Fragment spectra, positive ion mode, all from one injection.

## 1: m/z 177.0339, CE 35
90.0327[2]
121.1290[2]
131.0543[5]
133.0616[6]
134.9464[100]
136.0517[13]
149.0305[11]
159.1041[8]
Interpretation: Reads as inorganic or metal-containing ion. This scan alone may not settle the call. Estimated probability 0.78. tR 247 s.

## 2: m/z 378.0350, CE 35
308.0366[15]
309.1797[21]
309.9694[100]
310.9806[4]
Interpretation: Reads as inorganic or metal-containing ion. This scan alone may not settle the call. Estimated probability 0.78. tR 248 s.

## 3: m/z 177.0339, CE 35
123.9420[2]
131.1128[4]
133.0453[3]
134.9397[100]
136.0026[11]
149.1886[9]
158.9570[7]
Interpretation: Reads as inorganic or metal-containing ion. This scan alone may not settle the call. Estimated probability 0.78. tR 249 s.

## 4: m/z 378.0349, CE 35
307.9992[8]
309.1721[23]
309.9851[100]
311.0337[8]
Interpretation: Reads as inorganic or metal-containing ion. Estimated probability 0.80. tR 250 s.

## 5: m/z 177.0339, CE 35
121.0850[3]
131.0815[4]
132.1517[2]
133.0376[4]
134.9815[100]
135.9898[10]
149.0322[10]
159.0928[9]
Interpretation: Reads as inorganic or metal-containing ion. This scan alone may not settle the call. Estimated probability 0.78. tR 251 s.

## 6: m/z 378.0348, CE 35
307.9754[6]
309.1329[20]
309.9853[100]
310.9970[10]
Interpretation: Reads as inorganic or metal-containing ion. Estimated probability 0.80. tR 252 s.

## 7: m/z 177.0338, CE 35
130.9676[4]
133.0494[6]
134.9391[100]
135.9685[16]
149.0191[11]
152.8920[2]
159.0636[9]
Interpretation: Reads as inorganic or metal-containing ion. This scan alone may not settle the call. Estimated probability 0.78. tR 253 s.

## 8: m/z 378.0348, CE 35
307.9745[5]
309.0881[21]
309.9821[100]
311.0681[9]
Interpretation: Reads as inorganic or metal-containing ion. Estimated probability 0.65. tR 254 s.

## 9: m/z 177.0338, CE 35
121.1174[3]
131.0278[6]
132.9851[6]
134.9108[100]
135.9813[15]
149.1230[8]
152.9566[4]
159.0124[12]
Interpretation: Reads as inorganic or metal-containing ion. This scan alone may not settle the call. Estimated probability 0.78. tR 255 s.

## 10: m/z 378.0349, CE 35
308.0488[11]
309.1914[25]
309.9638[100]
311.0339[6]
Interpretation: Reads as inorganic or metal-containing ion. This scan alone may not settle the call. Estimated probability 0.78. tR 256 s.

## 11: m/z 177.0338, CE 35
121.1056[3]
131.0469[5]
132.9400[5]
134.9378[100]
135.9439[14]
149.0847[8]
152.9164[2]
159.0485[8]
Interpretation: Reads as inorganic or metal-containing ion. Estimated probability 0.80. tR 256 s.

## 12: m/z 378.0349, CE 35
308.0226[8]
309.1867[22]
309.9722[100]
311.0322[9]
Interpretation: Reads as inorganic or metal-containing ion. This scan alone may not settle the call. Estimated probability 0.78. tR 257 s.

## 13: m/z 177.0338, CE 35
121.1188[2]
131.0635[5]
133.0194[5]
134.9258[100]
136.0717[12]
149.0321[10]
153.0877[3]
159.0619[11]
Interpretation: Reads as inorganic or metal-containing ion. This scan alone may not settle the call. Estimated probability 0.78. tR 258 s.

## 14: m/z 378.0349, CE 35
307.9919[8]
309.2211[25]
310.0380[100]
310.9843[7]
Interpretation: Reads as inorganic or metal-containing ion. This scan alone may not settle the call. Estimated probability 0.78. tR 259 s.

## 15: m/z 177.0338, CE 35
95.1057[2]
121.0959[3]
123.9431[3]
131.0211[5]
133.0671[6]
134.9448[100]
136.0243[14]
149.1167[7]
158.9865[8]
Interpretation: Reads as inorganic or metal-containing ion. Estimated probability 0.80. tR 260 s.

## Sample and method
Listed for the study as a whole: Jatropha curcas, blank sample
Instrument: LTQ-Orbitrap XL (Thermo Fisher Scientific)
This injection: isolate: KDRI2022_SE15_JC0004; organism: Jatropha curcas; tissue: fruit
Project: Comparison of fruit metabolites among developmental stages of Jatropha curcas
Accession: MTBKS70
